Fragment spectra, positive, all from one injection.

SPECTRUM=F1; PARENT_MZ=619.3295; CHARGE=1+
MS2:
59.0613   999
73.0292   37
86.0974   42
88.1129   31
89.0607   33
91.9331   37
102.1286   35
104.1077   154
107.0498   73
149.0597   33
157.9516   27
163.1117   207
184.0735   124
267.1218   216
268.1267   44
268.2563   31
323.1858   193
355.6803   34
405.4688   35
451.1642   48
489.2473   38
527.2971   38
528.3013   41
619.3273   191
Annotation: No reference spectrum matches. No confident formula. Low-mass fragments fit 104.1077 C5H14NO+, 59.0613 C2H7N2+. Possible markers: 104.1077 (choline). RT 3.0 min.

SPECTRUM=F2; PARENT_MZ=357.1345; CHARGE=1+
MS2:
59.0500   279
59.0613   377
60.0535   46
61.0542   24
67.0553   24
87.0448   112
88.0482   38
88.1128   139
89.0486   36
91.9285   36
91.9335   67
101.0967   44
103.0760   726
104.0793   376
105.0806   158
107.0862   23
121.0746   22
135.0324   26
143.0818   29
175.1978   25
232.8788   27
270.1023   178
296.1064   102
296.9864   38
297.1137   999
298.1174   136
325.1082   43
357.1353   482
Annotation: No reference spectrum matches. Ranked ion formulas (unconfirmed): C21H17N4O2+ 0.13. Precursor loses C2H4O2 to 297.1137. Low-mass fragments fit 88.1128 C5H14N+, 87.0448 C4H7O2+, 59.0613 C2H7N2+, 59.0500 C3H7O+. RT 2.0 min.

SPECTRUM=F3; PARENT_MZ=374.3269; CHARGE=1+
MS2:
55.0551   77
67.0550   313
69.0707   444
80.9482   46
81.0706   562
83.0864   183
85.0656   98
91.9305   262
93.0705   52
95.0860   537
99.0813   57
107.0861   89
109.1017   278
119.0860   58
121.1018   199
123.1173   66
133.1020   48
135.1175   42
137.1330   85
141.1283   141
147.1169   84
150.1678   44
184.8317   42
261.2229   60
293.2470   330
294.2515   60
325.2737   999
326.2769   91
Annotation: C21H44NO4+; most likely C21H40O4 as [M+NH4]+. No structure assigned. RT 4.7 min.
Peak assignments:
55.0551 C4H7+
67.0550 C5H7+
69.0707 C5H9+
81.0706 C6H9+
83.0864 C6H11+
85.0656 C5H9O+
93.0705 C7H9+
95.0860 C7H11+
99.0813 C6H11O+
107.0861 C8H11+
109.1017 C8H13+
119.0860 C9H11+
121.1018 C9H13+
123.1173 C9H15+
133.1020 C10H13+
135.1175 C10H15+
137.1330 C10H17+
141.1283 C9H17O+
147.1169 C11H15+
261.2229 C18H29O+ (C3H15NO3 lost)
293.2470 C19H33O2+ (C2H11NO2 lost)
325.2737 C20H37O3+ (CH7NO lost)

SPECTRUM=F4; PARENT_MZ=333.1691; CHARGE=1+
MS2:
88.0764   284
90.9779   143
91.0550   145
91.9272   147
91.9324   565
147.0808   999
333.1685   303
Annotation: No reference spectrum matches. No confident formula. Low-mass fragments fit 91.0550 C7H7+, 88.0764 C4H10NO+. RT 3.8 min.

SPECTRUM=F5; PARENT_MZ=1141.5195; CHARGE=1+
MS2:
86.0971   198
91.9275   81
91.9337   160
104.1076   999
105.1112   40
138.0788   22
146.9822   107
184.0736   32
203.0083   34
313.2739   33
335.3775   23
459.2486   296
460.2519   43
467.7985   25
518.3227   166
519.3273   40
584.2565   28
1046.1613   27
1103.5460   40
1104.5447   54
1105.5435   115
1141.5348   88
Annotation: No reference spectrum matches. No confident formula. Precursor loses HCl to 1105.5435. Low-mass fragments fit 104.1076 C5H14NO+, 86.0971 C5H12N+. Possible markers: 104.1076 (choline). RT 4.0 min.

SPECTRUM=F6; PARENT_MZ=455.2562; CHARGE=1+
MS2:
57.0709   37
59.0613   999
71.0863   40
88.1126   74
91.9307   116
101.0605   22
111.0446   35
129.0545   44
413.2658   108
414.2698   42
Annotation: Best ion formula, uncertain: C22H41NaO6P+. Another ion of the same compound would help confirm this. Some main peaks are unassigned, so the spectrum may be mixed. RT 2.6 min.

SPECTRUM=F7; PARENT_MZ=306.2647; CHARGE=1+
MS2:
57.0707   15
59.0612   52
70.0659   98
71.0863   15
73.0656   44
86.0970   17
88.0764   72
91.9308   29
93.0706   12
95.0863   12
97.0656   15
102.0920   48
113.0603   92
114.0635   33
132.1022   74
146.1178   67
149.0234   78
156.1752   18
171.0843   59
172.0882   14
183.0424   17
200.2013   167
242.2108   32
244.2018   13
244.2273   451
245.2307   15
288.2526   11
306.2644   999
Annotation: [M+H]+ of C16H35NO4; a weak lead is 2-[2-[2-(2-hydroxyethoxy)ethyl-octylamino]ethoxy]ethanol, CCCCCCCCN(CCOCCO)CCOCCO or something close to it. RT 1.8 min.
Possible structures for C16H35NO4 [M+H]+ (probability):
2-[2-[2-(2-hydroxyethoxy)ethyl-octylamino]ethoxy]ethanol, CCCCCCCCN(CCOCCO)CCOCCO (36%)
OCCCCCCCCCCN(CCO)CCOCCO (in silico) (3%)
other (61%)
Peak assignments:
70.0659 C4H8N+
73.0656 C4H9O+
88.0764 C4H10NO+
102.0920 C5H12NO+
113.0603 C6H9O2+ (C10H27NO2 lost)
132.1022 C6H14NO2+ (C10H22O2 lost)
146.1178 C7H16NO2+ (C9H20O2 lost)
156.1752 C10H22N+ (C6H14O4 lost)
200.2013 C12H26NO+ (C4H10O3 lost)
242.2108 C14H28NO2+ (C2H8O2 lost)
244.2273 C14H30NO2+ (C2H6O2 lost)
306.2644 C16H36NO4+ precursor

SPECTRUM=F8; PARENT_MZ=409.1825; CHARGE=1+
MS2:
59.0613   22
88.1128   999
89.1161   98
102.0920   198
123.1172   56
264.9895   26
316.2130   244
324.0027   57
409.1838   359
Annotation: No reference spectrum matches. No confident formula. Low-mass fragments fit 123.1172 C9H15+, 88.1128 C5H14N+. RT 1.7 min.

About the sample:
Organism: Homo sapiens
Mass spectrometer: Q-Exactive
Preparation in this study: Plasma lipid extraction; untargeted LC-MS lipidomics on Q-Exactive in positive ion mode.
Material: plasma
Method: positive mode LC-MS, Q-Exactive
Clinical group: early-stage lung cancer
Study: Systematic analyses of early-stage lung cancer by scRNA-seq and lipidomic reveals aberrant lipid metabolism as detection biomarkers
